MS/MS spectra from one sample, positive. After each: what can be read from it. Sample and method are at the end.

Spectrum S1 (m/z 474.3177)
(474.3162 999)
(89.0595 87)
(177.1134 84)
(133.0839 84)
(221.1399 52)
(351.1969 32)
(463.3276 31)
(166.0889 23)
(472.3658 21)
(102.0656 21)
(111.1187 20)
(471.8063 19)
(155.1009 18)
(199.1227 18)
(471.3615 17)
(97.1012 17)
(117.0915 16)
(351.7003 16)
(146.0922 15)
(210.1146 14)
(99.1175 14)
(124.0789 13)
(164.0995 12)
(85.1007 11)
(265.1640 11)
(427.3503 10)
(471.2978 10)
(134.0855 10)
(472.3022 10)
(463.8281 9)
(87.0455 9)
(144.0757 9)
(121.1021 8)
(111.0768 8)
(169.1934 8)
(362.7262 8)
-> By mass alone: 146.0922 C5H12N3O2+, 144.0757 C5H10N3O2+, 102.0656 C3H8N3O+, 97.1012 C7H13+, 89.0595 C4H9O2+, 85.1007 C6H13+. Often a marker: 89.0595 (polyethylene glycol unit); isomers are possible. Retention 452 s.

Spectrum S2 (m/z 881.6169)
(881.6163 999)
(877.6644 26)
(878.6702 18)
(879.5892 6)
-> Tentative composition C44H90NaO15+. This ion alone may not settle the call. Retention 453 s.

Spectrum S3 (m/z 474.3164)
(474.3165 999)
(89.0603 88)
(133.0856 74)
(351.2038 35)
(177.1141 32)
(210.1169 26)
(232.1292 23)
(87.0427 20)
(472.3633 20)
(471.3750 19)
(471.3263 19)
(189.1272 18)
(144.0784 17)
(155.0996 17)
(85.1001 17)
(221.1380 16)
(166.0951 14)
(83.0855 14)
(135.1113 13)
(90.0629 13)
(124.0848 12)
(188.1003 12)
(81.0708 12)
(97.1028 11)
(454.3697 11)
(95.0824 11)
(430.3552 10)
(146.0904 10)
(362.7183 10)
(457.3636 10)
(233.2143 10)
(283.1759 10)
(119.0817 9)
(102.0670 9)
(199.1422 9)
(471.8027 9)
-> By mass alone: 133.0856 C6H13O3+, 83.0855 C6H11+. Often a marker: 133.0856 (polyethylene glycol unit); isomers are possible. Retention 453 s.

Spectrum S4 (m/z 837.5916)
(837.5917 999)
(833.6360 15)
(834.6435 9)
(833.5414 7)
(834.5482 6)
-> Tentative composition C42H86NaO14+. This ion alone may not settle the call. Retention 454 s.

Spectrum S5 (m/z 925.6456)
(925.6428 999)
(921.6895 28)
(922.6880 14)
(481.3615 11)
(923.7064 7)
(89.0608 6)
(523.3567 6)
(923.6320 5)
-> Tentative composition C46H94NaO16+. This ion alone may not settle the call. Retention 454 s.

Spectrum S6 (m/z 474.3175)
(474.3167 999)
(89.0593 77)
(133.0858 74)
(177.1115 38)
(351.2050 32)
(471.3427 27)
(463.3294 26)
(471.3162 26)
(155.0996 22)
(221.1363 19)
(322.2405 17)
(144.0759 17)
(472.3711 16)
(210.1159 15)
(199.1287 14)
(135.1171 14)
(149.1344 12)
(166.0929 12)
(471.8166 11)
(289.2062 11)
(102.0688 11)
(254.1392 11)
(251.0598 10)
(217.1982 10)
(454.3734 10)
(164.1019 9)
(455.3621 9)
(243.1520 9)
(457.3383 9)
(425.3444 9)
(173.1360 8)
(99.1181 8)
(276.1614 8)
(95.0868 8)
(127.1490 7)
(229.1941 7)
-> By mass alone: 144.0759 C5H10N3O2+, 135.1171 C10H15+, 133.0858 C6H13O3+, 89.0593 C4H9O2+. Often a marker: 133.0858 (polyethylene glycol unit), 89.0593 (polyethylene glycol unit); isomers are possible. Retention 454 s.

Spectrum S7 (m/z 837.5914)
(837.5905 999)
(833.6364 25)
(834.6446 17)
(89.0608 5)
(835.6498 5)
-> Tentative composition C42H86NaO14+. This ion alone may not settle the call. Retention 455 s.

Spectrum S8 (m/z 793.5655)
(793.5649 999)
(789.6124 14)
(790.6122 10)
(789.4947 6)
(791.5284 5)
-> Tentative composition C40H82NaO13+. This ion alone may not settle the call. Retention 455 s.

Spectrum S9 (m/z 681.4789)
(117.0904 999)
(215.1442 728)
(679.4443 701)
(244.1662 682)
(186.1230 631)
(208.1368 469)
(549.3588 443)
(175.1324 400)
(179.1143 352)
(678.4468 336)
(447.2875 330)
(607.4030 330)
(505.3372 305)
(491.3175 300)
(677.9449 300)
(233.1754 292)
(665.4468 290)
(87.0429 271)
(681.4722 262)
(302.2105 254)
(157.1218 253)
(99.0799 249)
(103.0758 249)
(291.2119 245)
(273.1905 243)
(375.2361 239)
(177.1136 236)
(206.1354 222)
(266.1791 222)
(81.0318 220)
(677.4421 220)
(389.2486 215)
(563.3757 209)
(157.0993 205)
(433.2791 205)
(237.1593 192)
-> By mass alone: 157.1218 C9H17O2+, 103.0758 C5H11O2+. Retention 456 s.

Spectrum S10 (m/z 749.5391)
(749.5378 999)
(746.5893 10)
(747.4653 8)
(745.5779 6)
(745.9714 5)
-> Tentative composition C38H78NaO12+. This ion alone may not settle the call. Retention 456 s.

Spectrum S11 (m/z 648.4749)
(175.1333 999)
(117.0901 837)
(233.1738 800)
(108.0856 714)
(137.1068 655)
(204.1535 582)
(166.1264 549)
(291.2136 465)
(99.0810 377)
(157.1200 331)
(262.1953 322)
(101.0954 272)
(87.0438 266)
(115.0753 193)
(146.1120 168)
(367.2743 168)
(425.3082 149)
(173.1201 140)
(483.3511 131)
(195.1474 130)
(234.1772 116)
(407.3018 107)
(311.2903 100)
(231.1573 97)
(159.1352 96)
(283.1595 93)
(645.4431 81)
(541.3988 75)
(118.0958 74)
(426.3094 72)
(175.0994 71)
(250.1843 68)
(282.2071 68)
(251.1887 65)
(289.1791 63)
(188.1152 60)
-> By mass alone: 137.1068 C8H13N2+, 115.0753 C6H11O2+, 87.0438 C4H7O2+. Retention 457 s.

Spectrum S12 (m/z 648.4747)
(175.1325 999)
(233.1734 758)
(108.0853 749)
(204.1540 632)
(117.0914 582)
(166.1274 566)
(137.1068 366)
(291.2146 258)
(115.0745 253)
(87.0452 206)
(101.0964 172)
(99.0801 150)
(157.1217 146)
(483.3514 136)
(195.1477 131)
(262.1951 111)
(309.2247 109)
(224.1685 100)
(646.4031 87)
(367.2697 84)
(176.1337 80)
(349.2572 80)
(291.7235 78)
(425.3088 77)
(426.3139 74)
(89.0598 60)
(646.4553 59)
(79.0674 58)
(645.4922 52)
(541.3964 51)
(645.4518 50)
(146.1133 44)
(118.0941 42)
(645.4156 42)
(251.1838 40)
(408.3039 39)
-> By mass alone: 137.1068 C8H13N2+, 117.0914 C6H13O2+, 101.0964 C6H13O+, 99.0801 C6H11O+, 89.0598 C4H9O2+. Retention 457 s.

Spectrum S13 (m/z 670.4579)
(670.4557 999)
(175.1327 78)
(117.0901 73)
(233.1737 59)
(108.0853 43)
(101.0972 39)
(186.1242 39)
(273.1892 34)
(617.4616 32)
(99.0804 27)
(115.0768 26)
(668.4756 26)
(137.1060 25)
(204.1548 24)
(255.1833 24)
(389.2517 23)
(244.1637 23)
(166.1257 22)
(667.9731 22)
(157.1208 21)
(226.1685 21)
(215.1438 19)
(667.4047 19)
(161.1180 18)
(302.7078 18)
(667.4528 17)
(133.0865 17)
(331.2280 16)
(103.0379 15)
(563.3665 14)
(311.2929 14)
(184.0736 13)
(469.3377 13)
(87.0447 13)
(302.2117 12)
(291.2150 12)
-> By mass alone: 99.0804 C6H11O+. Retention 457 s.

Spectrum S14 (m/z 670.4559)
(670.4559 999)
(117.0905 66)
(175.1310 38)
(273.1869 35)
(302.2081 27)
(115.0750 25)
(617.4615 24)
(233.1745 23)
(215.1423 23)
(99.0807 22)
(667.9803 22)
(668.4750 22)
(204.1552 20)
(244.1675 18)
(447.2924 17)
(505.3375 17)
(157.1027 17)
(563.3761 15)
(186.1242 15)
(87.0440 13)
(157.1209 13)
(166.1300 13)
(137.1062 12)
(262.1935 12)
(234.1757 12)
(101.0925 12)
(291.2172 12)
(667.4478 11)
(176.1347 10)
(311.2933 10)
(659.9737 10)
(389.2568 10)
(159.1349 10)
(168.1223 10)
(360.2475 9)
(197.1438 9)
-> By mass alone: 115.0750 C6H11O2+, 99.0807 C6H11O+, 87.0440 C4H7O2+. Retention 458 s.

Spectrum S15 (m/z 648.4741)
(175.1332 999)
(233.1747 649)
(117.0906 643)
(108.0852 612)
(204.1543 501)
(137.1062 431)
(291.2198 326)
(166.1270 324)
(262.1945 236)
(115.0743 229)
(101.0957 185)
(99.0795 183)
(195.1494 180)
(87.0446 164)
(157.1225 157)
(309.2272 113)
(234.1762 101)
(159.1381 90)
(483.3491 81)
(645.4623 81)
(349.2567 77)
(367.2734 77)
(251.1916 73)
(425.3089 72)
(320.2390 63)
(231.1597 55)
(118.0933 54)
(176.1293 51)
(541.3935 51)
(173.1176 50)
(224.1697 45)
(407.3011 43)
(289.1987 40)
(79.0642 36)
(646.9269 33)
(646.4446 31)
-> By mass alone: 159.1381 C9H19O2+, 157.1225 C9H17O2+, 117.0906 C6H13O2+, 101.0957 C6H13O+. Retention 459 s.

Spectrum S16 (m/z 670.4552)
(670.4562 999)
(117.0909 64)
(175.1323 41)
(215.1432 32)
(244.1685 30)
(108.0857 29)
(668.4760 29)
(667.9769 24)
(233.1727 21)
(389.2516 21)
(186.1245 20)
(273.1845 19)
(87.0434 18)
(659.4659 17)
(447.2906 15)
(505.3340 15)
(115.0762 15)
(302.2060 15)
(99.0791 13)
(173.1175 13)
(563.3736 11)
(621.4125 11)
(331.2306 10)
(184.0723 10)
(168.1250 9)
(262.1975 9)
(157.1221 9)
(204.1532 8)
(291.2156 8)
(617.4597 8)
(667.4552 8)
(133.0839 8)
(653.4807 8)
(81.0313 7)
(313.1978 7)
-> By mass alone: 173.1175 C9H17O3+, 157.1221 C9H17O2+, 117.0909 C6H13O2+, 87.0434 C4H7O2+. Retention 459 s.
